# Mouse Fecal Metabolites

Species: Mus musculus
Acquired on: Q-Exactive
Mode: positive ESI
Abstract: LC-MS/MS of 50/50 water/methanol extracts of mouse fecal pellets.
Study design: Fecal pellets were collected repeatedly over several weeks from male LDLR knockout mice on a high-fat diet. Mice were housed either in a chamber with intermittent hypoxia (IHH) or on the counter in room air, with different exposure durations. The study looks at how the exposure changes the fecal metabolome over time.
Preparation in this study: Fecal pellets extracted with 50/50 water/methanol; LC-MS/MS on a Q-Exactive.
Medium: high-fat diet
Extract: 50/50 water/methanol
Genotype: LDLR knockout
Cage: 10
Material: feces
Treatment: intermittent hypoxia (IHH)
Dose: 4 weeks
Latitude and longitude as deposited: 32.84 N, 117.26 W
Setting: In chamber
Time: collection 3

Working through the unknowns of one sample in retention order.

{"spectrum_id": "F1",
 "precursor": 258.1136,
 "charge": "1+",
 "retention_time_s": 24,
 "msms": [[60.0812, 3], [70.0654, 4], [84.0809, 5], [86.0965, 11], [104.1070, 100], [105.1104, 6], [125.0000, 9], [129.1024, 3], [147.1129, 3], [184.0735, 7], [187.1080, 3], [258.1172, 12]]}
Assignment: Low-mass fragments fit 104.1070 C5H14NO+, 86.0965 C5H12N+, 84.0809 C5H10N+.

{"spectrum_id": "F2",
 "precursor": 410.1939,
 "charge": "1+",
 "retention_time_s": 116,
 "msms": [[69.0708, 4, "C5H9+"], [70.0654, 18, "C4H8N+"], [72.0810, 10, "C4H10N+"], [84.0452, 5, "C4H6NO+"], [84.0809, 7, "C5H10N+"], [86.0965, 100, "C5H12N+"], [87.1007, 5], [102.0558, 2], [110.0716, 3], [116.0719, 2], [120.0808, 11, "C8H10N+"], [129.1039, 5], [136.0759, 22, "C8H10NO+"], [165.0551, 8, "C9H9O3+"], [182.0842, 17, "C12H10N2+•"], [183.1158, 12, "C14H15+"], [200.1419, 2], [201.1237, 21, "C9H17N2O3+"], [202.1297, 4], [215.1425, 5, "C15H19O+"], [229.1217, 16, "C15H17O2+"], [251.1047, 2], [297.1078, 10, "C13H17N2O6+"]]}
Assignment: Tentatively Ile-Asp-Tyr, CCC(C)C(N)C(=O)NC(CC(=O)O)C(=O)NC(Cc1ccc(O)cc1)C(=O)O or a related isomer (C19H27N3O7, [M+H]+). Class: Polypeptides.
Chance of each structure for C19H27N3O7 [M+H]+: Ile-Asp-Tyr, CCC(C)C(N)C(=O)NC(CC(=O)O)C(=O)NC(Cc1ccc(O)cc1)C(=O)O: 0.37 | Leu-Asp-Tyr, CC(C)CC(N)C(=O)NC(CC(=O)O)C(=O)NC(Cc1ccc(O)cc1)C(=O)O: 0.08 | not listed: 0.55

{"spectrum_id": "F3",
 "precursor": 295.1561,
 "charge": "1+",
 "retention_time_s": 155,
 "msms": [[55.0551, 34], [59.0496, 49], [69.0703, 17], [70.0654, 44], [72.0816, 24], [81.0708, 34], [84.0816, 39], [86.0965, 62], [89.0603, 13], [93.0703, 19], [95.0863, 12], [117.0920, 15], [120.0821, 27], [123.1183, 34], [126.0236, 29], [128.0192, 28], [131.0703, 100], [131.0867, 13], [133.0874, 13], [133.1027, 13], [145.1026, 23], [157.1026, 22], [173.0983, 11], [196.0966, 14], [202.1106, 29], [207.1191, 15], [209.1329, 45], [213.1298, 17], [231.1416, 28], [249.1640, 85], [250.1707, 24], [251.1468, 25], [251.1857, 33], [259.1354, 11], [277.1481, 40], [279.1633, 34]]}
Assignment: Precursor loses 2 H2O to 259.1354, CH2O2 + H2O to 231.1416, C6H10O5 to 133.1027. Low-mass fragments fit 131.0867 C10H11+, 117.0920 C6H13O2+, 95.0863 C7H11+, 93.0703 C7H9+, 89.0603 C4H9O2+, 86.0965 C5H12N+, 84.0816 C5H10N+, 81.0708 C6H9+, 72.0816 C4H10N+, 70.0654 C4H8N+, 69.0703 C5H9+, 59.0496 C3H7O+, 55.0551 C4H7+.

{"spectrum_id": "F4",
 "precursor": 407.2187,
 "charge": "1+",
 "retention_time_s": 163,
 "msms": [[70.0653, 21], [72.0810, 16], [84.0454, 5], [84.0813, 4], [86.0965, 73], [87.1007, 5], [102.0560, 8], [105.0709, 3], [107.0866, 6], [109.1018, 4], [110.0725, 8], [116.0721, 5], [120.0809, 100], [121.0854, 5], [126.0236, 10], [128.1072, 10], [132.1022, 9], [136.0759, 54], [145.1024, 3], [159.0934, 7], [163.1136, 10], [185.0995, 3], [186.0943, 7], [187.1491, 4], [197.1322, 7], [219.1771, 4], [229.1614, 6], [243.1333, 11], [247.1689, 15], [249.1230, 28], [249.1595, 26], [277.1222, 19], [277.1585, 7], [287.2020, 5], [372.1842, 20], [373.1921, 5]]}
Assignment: Low-mass fragments fit 120.0809 C8H10N+, 107.0866 C8H11+, 102.0560 C4H8NO2+, 86.0965 C5H12N+, 84.0454 C4H6NO+, 72.0810 C4H10N+, 70.0653 C4H8N+.

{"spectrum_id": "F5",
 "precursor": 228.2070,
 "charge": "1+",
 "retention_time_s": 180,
 "msms": [[57.0706, 3], [67.0550, 8, "C5H7+"], [69.0706, 4], [70.0654, 27, "C4H8N+"], [72.0810, 100, "C4H10N+"], [73.0847, 3], [81.0699, 15, "C6H9+"], [83.0863, 8, "C6H11+"], [85.0655, 6, "C5H9O+"], [86.0970, 3], [91.0551, 10, "C7H7+"], [93.0704, 4], [95.0863, 4], [97.0656, 8, "C6H9O+"], [105.0700, 13, "C8H9+"], [107.0867, 7, "C8H11+"], [119.0869, 9], [121.1027, 9], [123.1169, 14, "C9H15+"], [133.1026, 5], [147.0823, 11], [147.1169, 67], [148.1215, 7], [156.1382, 54, "C9H18NO+ loss of C3H8N2"], [157.1031, 13], [157.1433, 3], [159.0813, 3], [163.9421, 4], [165.1274, 28], [175.1142, 11], [181.9522, 3], [183.1496, 54, "C10H19N2O+ loss of C2H7N"], [184.1551, 8], [193.1242, 7], [194.1191, 3], [207.0865, 9]]}
Assignment: Best ion formula, uncertain: C12H26N3O+. This spectrum alone may not be enough to confirm it.

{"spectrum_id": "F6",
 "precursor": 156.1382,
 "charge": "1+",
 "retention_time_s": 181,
 "msms": [[55.0547, 3], [56.0505, 2], [57.0704, 19, "C4H9+ loss of C5H9NO"], [69.0702, 3], [72.0810, 100, "C4H10N+ loss of C5H8O"], [73.0844, 5], [78.9980, 2], [86.0973, 4, "C5H12N+ loss of C4H6O"], [97.0076, 15], [106.9920, 16], [110.0726, 3], [112.1121, 10, "C7H14N+ loss of C2H4O"], [115.9644, 3], [125.0027, 45]]}
Assignment: C9H18NO+; most likely C9H17NO as [M+H]+. No structure assigned.

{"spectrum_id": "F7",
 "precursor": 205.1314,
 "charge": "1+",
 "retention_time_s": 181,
 "msms": [[51.0221, 3], [56.9657, 14], [64.0921, 3], [72.0816, 3, "C4H10N+"], [95.0863, 5, "C7H11+"], [105.0707, 6, "C8H9+"], [107.0860, 3, "C8H11+ loss of C2H7N2NaO"], [107.8913, 3], [113.9652, 5], [116.0539, 5], [119.0871, 4], [126.0562, 5], [131.0862, 4, "C10H11+ loss of H7N2NaO"], [133.1022, 4, "C10H13+ loss of H5N2NaO"], [145.1027, 3], [146.0621, 4], [147.0827, 13], [147.1190, 5], [161.0975, 4], [162.0914, 3], [165.1142, 4], [178.1203, 80, "C9H17NNaO+ loss of HCN"], [179.1254, 11], [180.0450, 5], [182.8507, 3], [187.0779, 3], [188.0737, 6], [205.1316, 100, "C10H18N2NaO+ (precursor)"]]}
Assignment: Best ion formula, uncertain: C10H18N2NaO+. This scan alone may not settle the call.

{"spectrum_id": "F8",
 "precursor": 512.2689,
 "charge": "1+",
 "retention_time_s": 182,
 "msms": [[70.0654, 7, "C4H8N+"], [72.0810, 5, "C4H10N+"], [86.0965, 11, "C5H12N+"], [93.0708, 3], [95.0864, 4, "C7H11+"], [119.0856, 8, "C9H11+"], [120.0820, 3], [121.1024, 3], [126.0221, 40, "C2H8NO3S+"], [145.1014, 4, "C11H13+"], [157.1010, 5, "C12H13+"], [159.1189, 4], [171.1184, 3], [183.1167, 5, "C14H15+"], [185.1348, 4], [197.1328, 4, "C15H17+"], [199.1488, 7, "C15H19+"], [208.0641, 6, "C7H14NO4S+"], [209.1044, 4], [209.1326, 100, "C16H17+"], [210.1360, 19], [211.1509, 4], [227.1429, 11, "C16H19O+"], [229.1594, 4], [315.2114, 8, "C24H27+"], [333.2209, 26, "C24H29O+"], [334.2244, 9], [335.2362, 6, "C24H31O+"], [351.2317, 25, "C24H31O2+"], [352.2360, 6], [353.2467, 5, "C24H33O2+"], [458.2355, 5, "C26H36NO4S+ loss of 3 H2O"], [476.2473, 17, "C26H38NO5S+ loss of 2 H2O"], [477.2596, 6], [478.2605, 6], [494.2660, 4]]}
Assignment: Best ion formula, uncertain: C26H42NO7S+. Class: Steroids and steroid derivatives.

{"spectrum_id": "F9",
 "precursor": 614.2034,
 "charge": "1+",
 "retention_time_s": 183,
 "msms": [[70.0654, 5, "C4H8N+"], [72.0810, 9, "C4H10N+"], [86.0965, 17, "C5H12N+"], [120.0823, 4], [126.0236, 12], [136.0777, 3], [148.0040, 100], [150.0012, 3], [180.1041, 3], [185.1678, 3], [337.2585, 5], [373.2129, 5], [391.2239, 13], [392.2336, 3], [409.2350, 19, "C24H34NaO4+"], [410.2374, 6], [462.2677, 9], [463.2708, 5], [480.2850, 4], [498.2377, 3], [516.2388, 7, "C26H39NNaO6S+ loss of H2O4S"], [517.2494, 3], [518.2594, 3], [534.2493, 19, "C26H41NNaO7S+ loss of SO3"], [535.2513, 4]]}
Assignment: C26H41NNaO10S2+; most likely C26H41NO10S2 as [M+Na]+. No structure assigned. This ion alone may not settle the call.

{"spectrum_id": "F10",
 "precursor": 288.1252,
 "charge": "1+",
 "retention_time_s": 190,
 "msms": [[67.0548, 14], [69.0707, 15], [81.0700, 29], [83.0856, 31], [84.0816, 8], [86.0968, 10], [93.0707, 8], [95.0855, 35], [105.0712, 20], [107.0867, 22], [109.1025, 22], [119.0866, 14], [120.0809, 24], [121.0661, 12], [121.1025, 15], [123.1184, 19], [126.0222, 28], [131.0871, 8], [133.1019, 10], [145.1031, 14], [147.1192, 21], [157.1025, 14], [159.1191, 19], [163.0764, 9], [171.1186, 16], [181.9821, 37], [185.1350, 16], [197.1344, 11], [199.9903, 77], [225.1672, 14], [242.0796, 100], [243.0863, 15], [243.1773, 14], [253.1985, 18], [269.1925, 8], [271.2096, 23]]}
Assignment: Best ion formula, uncertain: C13H22NO4S+. This spectrum alone may not be enough to confirm it.

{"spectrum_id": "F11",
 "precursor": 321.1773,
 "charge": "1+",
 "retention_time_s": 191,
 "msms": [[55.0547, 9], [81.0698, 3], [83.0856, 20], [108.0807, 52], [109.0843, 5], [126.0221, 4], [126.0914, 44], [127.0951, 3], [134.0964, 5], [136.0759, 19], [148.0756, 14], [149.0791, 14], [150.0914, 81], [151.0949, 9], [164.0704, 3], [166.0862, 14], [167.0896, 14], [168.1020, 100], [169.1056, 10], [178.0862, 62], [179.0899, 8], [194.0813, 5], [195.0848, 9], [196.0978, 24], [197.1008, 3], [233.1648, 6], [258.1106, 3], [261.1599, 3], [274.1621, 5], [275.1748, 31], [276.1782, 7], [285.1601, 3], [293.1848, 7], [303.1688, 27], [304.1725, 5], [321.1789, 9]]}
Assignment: Tentative formulas, best first: C12H25N4O6+, score 0.21. Low-mass fragments fit 108.0807 C7H10N+, 83.0856 C6H11+, 55.0547 C4H7+.

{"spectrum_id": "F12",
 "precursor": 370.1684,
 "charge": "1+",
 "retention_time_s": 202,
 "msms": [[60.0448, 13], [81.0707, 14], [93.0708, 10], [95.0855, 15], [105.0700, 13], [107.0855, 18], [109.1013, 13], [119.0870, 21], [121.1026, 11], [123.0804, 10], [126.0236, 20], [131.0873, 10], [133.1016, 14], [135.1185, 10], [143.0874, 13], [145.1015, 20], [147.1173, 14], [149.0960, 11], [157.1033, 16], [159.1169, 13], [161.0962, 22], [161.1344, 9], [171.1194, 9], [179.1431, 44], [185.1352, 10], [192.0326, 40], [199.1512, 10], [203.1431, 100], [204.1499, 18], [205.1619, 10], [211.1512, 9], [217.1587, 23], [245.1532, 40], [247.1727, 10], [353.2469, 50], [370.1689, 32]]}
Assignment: Low-mass fragments fit 159.1169 C12H15+, 147.1173 C11H15+, 145.1015 C11H13+, 133.1016 C10H13+, 109.1013 C8H13+, 107.0855 C8H11+, 105.0700 C8H9+, 95.0855 C7H11+, 93.0708 C7H9+, 81.0707 C6H9+, 60.0448 C2H6NO+.

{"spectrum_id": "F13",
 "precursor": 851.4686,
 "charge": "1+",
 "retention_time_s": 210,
 "msms": [[70.0654, 52, "C4H8N+"], [86.0965, 27, "C5H12N+"], [120.0809, 58, "C8H10N+"], [121.0857, 5], [126.0227, 3], [141.1024, 37, "C7H13N2O+"], [145.0627, 2], [157.1338, 9, "C8H17N2O+"], [169.0971, 100, "C8H13N2O2+"], [170.1009, 9], [177.1047, 5], [185.1313, 6, "C14H17+"], [186.1264, 5, "C13H16N+"], [207.1128, 8, "C11H15N2O2+"], [217.0977, 11, "C12H13N2O2+"], [217.1367, 5], [235.1078, 9, "C12H15N2O3+"], [245.1855, 20, "C12H25N2O3+"], [274.1177, 20, "C14H16N3O3+"], [282.1855, 26, "C19H24NO+"], [283.1888, 4], [292.1293, 9], [337.2571, 2], [411.2110, 6], [413.2758, 35], [414.2786, 9], [462.2696, 4]]}
Assignment: C43H63N8O10+; most likely C43H62N8O10 as [M+H]+. No structure assigned.
Chance of each structure for C43H62N8O10 [M+H]+: CC(C)CC(NC(=O)C(CC(C)C)NC(=O)C(C)NC(=O)C1CCCN1C(=O)C(Cc1ccccc1)NC(=O)CNC(=O)C(CO)NC(=O)C(N)Cc1ccccc1)C(=O)O (in silico): 0.10 | not listed: 0.90

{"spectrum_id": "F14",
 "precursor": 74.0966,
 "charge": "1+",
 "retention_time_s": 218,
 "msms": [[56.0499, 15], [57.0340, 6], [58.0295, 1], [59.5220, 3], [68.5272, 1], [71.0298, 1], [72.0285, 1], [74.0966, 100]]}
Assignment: Best ion formula, uncertain: C4H12N+. This scan alone may not settle the call.

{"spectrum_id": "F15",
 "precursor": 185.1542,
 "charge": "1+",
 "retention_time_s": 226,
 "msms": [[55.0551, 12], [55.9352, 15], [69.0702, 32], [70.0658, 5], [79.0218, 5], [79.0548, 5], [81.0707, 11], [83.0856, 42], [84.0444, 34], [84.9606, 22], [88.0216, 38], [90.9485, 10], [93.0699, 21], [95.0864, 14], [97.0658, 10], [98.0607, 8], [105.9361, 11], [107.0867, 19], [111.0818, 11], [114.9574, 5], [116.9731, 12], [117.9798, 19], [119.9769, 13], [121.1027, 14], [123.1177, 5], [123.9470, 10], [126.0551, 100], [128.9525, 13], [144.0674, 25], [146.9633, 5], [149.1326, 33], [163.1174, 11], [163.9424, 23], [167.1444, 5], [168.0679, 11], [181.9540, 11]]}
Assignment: C11H21O2+; most likely C11H20O2 as [M+H]+. No structure assigned. Some main peaks are unassigned, so the spectrum may be mixed.

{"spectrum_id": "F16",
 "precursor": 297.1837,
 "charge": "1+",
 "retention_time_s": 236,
 "msms": [[67.0546, 17, "C5H7+"], [69.0702, 7, "C5H9+"], [81.0700, 25, "C6H9+"], [93.0699, 9, "C7H9+"], [95.0855, 20, "C7H11+"], [107.0869, 8], [109.1013, 11, "C8H13+"], [111.0441, 9, "C6H7O2+"], [113.0611, 6], [121.1013, 9, "C9H13+"], [123.1171, 10, "C9H15+"], [125.0599, 6, "C7H9O2+"], [131.0857, 10, "C10H11+"], [133.1015, 10, "C10H13+"], [143.0858, 7, "C11H11+"], [145.1014, 6, "C11H13+"], [147.1170, 9, "C11H15+"], [159.1168, 7, "C12H15+"], [167.0880, 7], [169.1038, 5], [173.1326, 22, "C13H17+"], [181.1016, 6, "C14H13+"], [187.1488, 7, "C14H19+"], [195.1200, 5], [197.1333, 6, "C15H17+"], [209.1326, 100, "C16H17+ loss of C4H8O2"], [210.1360, 21], [211.1494, 5, "C16H19+ loss of C4H6O2"], [237.1275, 8, "C17H17O+ loss of C3H8O"], [250.0898, 5], [251.1792, 84, "C19H23+ loss of CH2O2"], [252.1825, 20], [253.1960, 6, "C19H25+ loss of CO2"], [261.2210, 6], [279.2323, 14], [297.1842, 60, "C20H25O2+ (precursor)"]]}
Assignment: Tentatively CC(C)c1ccc2c(c1)CCC1C3=C(CCC21C)C(=O)OC3 or a related isomer (C20H24O2, [M+H]+).
Chance of each structure for C20H24O2 [M+H]+: CC(C)c1ccc2c(c1)CCC1C3=C(CCC21C)C(=O)OC3: 0.44 | not listed: 0.56
